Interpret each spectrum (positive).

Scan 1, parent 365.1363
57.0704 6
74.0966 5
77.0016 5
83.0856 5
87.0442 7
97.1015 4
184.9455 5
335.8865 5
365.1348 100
Tentative composition C20H22NaO5+. This scan alone may not settle the call. Estimated probability 0.76. It comes off at 5.3 min.

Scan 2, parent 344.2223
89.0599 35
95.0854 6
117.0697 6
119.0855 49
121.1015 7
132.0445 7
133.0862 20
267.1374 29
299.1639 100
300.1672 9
Precursor loses C2H7N to 299.1639. Tentative composition C21H30NO3+. Estimated probability 0.69. It comes off at 5.0 min.

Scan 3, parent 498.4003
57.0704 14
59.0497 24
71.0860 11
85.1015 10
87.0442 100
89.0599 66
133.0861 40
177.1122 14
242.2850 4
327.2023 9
Tentatively CCCCCCCCCCCOCCOCCOCCOCCOCCOCCOCCO or a related isomer (C25H52O8, [M+NH4]+). Class: Organooxygen compounds. Estimated probability 0.65. It comes off at 5.3 min.
Ranked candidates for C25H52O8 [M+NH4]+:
  0.65 CCCCCCCCCCCOCCOCCOCCOCCOCCOCCOCCO
  0.35 something else

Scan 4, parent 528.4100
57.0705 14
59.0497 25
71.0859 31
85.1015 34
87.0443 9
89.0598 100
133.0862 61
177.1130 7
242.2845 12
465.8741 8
Tentatively CCCCCCCCCCOCCOCCOCCOCCOCCOCCOCCOCCO or a related isomer (C26H54O9, [M+NH4]+). Class: Organooxygen compounds. Estimated probability 0.69. It comes off at 5.2 min.
Ranked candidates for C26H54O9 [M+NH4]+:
  0.69 CCCCCCCCCCOCCOCCOCCOCCOCCOCCOCCOCCO
  0.31 something else

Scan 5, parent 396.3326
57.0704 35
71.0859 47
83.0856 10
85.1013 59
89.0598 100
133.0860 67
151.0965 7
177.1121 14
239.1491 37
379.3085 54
Tentatively 2-[2-[2-[2-(2-decoxyethoxy)ethoxy]ethoxy]ethoxy]ethanol, CCCCCCCCCCOCCOCCOCCOCCOCCO or a related isomer (C20H42O6, [M+NH4]+). Class: Organooxygen compounds. Estimated probability 0.53. It comes off at 5.1 min.
Ranked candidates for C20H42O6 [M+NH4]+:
  0.53 2-[2-[2-[2-(2-decoxyethoxy)ethoxy]ethoxy]ethoxy]ethanol, CCCCCCCCCCOCCOCCOCCOCCOCCO
  0.06 CCCCC(C)CCCCOCCOCCOCCOCCOCCO
  0.05 CCCCCCC(C)CCOCCOCCOCCOCCOCCO
  0.04 CC(C)CCCCCCCOCCOCCOCCOCCOCCO
  0.04 CCCCCC(C)CCCOCCOCCOCCOCCOCCO
  0.28 something else

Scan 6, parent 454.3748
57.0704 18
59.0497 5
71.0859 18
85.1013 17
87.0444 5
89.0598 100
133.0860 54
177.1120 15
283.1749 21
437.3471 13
Tentatively CCCCCCCCCCCOCCOCCOCCOCCOCCOCCO or a related isomer (C23H48O7, [M+NH4]+). Class: Organooxygen compounds. Estimated probability 0.67. It comes off at 5.3 min.
Ranked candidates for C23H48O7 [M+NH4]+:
  0.67 CCCCCCCCCCCOCCOCCOCCOCCOCCOCCO
  0.33 something else

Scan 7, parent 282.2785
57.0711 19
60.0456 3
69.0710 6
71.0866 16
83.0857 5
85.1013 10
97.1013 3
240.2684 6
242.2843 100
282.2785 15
Tentative composition C18H36NO+. Estimated probability 0.61. It comes off at 5.1 min.
Ranked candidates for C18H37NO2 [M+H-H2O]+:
  0.08 N-[(2S,3R)-3-hydroxyhexadecan-2-yl]acetamide, CCCCCCCCCCCCCC(O)C(C)NC(C)=O
  0.05 N-(16-hydroxyhexadecyl)acetamide, CC(=O)NCCCCCCCCCCCCCCCCO
  0.03 N-(1-hydroxyhexadecan-2-yl)acetamide, CCCCCCCCCCCCCCC(CO)NC(C)=O
  0.84 something else

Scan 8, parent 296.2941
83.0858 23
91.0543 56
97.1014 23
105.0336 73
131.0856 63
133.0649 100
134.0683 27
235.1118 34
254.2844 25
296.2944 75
Precursor loses C2H2O to 254.2844. Tentative composition C19H38NO+. This scan alone may not settle the call. It comes off at 5.3 min.

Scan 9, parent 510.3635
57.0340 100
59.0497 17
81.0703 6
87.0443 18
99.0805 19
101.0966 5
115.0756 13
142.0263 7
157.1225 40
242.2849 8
Tentative composition C25H52NO9+. Estimated probability 0.57. It comes off at 5.2 min.

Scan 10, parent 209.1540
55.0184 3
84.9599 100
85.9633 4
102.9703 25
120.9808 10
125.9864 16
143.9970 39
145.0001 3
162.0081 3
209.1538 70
Tentative composition C13H21O2+. This scan alone may not settle the call. Some main peaks are unassigned, so the spectrum may be mixed. It comes off at 5.2 min.

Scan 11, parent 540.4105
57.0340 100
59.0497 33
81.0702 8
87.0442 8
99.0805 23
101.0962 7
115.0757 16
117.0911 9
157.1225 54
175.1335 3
Likely formula C27H54O9 ([M+NH4]+, ion C27H58NO9+). Class: Organooxygen compounds. Estimated probability 0.89. It comes off at 5.0 min.
Ranked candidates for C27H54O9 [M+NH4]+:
  0.19 C=CCOCC(C)OCC(C)OCC(C)OCC(C)OCC(C)OCC(C)OCC(C)OCC(C)O (in silico)
  0.03 C=CCOC(C)COC(C)COC(C)COC(C)COC(C)COC(C)COC(C)COC(C)CO (in silico)
  0.78 something else

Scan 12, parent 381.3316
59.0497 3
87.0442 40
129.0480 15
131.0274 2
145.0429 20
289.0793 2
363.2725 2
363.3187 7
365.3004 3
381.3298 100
Low-mass fragments fit 87.0442 C4H7O2+, 59.0497 C3H7O+. No formula scored well. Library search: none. It comes off at 5.3 min.

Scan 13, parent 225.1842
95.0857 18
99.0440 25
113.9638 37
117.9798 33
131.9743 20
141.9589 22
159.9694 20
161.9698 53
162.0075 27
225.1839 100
Ion formula C14H25O2+; adduct and structure open. This scan alone may not settle the call. Some main peaks are unassigned, so the spectrum may be mixed. It comes off at 5.2 min.

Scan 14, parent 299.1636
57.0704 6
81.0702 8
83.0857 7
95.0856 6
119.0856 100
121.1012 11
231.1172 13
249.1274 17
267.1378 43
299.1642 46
Precursor loses CH4O to 267.1378. Low-mass fragments fit 121.1012 C9H13+, 119.0856 C9H11+, 95.0856 C7H11+, 83.0857 C6H11+, 81.0702 C6H9+. Candidate ion formulas, none certain: C19H23O3+, score 0.86. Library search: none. It comes off at 5.0 min.

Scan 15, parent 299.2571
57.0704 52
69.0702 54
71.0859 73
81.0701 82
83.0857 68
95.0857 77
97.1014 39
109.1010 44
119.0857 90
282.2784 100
Likely formula C18H34O3 ([M+H]+, ion C18H35O3+). Class: Fatty Acyls. This scan alone may not settle the call. Estimated probability 0.73. It comes off at 5.0 min.
Ranked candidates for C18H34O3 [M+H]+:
  0.30 9-Oxooctadecanoic acid, CCCCCCCCCC(=O)CCCCCCCC(=O)O
  0.04 10-Oxooctadecanoic acid, CCCCCCCCC(=O)CCCCCCCCC(=O)O
  0.04 FA 18:1+1O, CCCCCCCCC1OC1CCCCCCCC(=O)O
  0.62 something else

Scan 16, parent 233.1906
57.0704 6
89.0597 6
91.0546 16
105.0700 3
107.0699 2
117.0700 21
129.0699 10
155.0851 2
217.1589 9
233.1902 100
[M+H]+ of C16H24O; best candidate, uncertain: p-Octylacetophenone, CCCCCCCCc1ccc(C(C)=O)cc1. Estimated probability 0.53. It comes off at 5.0 min.
Ranked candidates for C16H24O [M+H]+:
  0.53 p-Octylacetophenone, CCCCCCCCc1ccc(C(C)=O)cc1
  0.47 something else

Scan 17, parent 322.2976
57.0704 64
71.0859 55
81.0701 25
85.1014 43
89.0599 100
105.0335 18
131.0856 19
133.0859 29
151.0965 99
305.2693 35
Low-mass fragments fit 89.0599 C4H9O2+, 85.1014 C6H13+, 81.0701 C6H9+, 71.0859 C5H11+, 57.0704 C4H9+. Commonly read as 89.0599 (polyethylene glycol unit), though other structures fit. No formula scored well. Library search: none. It comes off at 5.3 min.

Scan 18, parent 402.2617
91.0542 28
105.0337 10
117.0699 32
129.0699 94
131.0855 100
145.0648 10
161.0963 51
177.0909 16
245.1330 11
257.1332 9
Tentative composition C24H36NO4+. This scan alone may not settle the call. Estimated probability 0.56. It comes off at 5.1 min.

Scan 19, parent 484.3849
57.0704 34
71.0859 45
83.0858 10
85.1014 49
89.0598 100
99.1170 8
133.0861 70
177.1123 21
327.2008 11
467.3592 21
Precursor loses NH3 to 467.3592. Tentatively CCCCCCCCCCOCCOCCOCCOCCOCCOCCOCCO or a related isomer (C24H50O8, [M+NH4]+). Class: Organooxygen compounds. Estimated probability 0.68. It comes off at 5.1 min.
Ranked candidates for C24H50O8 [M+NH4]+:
  0.68 CCCCCCCCCCOCCOCCOCCOCCOCCOCCOCCO
  0.32 something else

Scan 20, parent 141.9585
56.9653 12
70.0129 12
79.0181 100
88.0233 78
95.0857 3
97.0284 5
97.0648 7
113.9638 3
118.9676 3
No formula scored well. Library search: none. It comes off at 5.2 min.

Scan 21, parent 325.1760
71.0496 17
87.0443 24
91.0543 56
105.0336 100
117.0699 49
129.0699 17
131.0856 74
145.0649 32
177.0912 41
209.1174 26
Low-mass fragments fit 131.0856 C10H11+, 117.0699 C9H9+, 91.0543 C7H7+, 87.0443 C4H7O2+, 71.0496 C4H7O+. Commonly read as 91.0543 (benzyl or tropylium), though other structures fit. No formula scored well. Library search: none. It comes off at 5.1 min.

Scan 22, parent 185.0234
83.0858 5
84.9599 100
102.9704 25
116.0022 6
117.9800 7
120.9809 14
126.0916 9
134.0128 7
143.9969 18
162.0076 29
Reads as calcium adduct ion (CaC5H9N2O3+). Estimated probability 0.93. It comes off at 4.9 min.

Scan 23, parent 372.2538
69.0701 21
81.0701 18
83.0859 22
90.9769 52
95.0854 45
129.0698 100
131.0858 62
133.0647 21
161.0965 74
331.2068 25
Likely formula C23H30O3 ([M+NH4]+, ion C23H34NO3+). Estimated probability 0.78. It comes off at 5.3 min.

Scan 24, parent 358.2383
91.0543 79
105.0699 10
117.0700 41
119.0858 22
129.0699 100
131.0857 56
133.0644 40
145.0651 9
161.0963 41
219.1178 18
Likely formula C22H28O3 ([M+NH4]+, ion C22H32NO3+). Estimated probability 0.85. It comes off at 4.9 min.

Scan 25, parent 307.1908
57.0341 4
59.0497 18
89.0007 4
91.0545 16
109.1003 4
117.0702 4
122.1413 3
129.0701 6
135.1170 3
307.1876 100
Low-mass fragments fit 129.0701 C10H9+, 117.0702 C9H9+, 91.0545 C7H7+, 59.0497 C3H7O+, 57.0341 C3H5O+. Commonly read as 91.0545 (benzyl or tropylium), though other structures fit. Candidate ion formulas, none certain: C18H27O4+, score 0.82. The first would be C18H26O4 as [M+H]+. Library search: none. It comes off at 5.0 min.

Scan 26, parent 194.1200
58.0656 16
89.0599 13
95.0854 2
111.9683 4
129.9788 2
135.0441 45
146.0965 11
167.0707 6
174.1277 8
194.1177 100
Low-mass fragments fit 89.0599 C4H9O2+, 58.0656 C3H8N+. Commonly read as 89.0599 (polyethylene glycol unit), though other structures fit. No formula scored well. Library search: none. It comes off at 5.3 min.

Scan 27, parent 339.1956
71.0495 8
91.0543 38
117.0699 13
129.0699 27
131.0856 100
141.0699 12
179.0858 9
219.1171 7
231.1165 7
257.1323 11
Likely formula C22H26O3 ([M+H]+, ion C22H27O3+). Estimated probability 0.76. It comes off at 5.1 min.

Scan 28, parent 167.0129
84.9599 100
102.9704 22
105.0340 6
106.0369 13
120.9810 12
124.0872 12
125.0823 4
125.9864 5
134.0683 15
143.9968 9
Reads as calcium adduct ion (CaC5H7N2O2+). This scan alone may not settle the call. Estimated probability 0.87. It comes off at 5.3 min.

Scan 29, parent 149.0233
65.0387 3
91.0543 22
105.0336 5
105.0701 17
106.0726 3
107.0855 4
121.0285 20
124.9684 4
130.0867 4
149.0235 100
Precursor loses CO to 121.0285, CO2 to 105.0336. Ion formula C8H5O3+; adduct and structure open. May be an in-source fragment. It comes off at 5.1 min.

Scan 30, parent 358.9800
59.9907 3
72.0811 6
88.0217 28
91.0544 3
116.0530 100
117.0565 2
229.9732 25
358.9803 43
Reads as aluminium adduct ion (AlC15H8O7S+). Estimated probability 0.62. It comes off at 5.2 min.

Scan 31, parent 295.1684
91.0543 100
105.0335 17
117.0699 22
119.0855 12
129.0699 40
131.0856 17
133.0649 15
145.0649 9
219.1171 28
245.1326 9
Tentative composition C20H23O2+. Estimated probability 0.74. It comes off at 5.0 min.
Ranked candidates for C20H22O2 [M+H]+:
  0.10 uab-30, CC(=CC=CC(C)=CC(=O)O)C=C1CCCc2ccccc21
  0.90 something else

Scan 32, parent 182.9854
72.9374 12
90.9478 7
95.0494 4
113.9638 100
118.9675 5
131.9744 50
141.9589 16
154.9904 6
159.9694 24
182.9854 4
Likely inorganic or metal-containing ion. Estimated probability 0.80. It comes off at 5.3 min.

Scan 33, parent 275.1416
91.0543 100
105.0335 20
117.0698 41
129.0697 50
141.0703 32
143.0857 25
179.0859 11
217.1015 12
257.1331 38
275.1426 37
Likely formula C20H18O ([M+H]+, ion C20H19O+). Estimated probability 0.74. It comes off at 5.1 min.

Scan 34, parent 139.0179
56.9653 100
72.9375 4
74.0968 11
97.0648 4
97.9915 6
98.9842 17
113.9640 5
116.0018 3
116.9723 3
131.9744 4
Likely inorganic or metal-containing ion. Estimated probability 0.80. It comes off at 5.1 min.

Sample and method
Organism: Homo sapiens
Instrument: Q Exactive
Study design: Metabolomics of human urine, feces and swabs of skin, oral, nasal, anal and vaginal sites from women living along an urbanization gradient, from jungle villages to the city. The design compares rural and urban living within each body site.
Material: standard mix of compounds
Run type: standard
Method: C18 positive ESI, Q Exactive
Dataset: Amerindians UrbanizationGradient
Tags: feces, urine, skin, urban
Repository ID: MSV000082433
